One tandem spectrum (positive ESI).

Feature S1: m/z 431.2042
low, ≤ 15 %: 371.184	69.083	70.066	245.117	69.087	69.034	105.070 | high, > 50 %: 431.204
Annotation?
Losses from the precursor: C2H4O2 to 371.184. By mass alone: 105.070 C8H9+, 69.034 C4H5O+. Energy setting: 27.5.

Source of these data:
Species named by the depositors: Leonurus japonicus
Acquired on: Q Exactive
Study: Reference metabolome of Leonurus japonicus, several tissues, redundant spectra removed
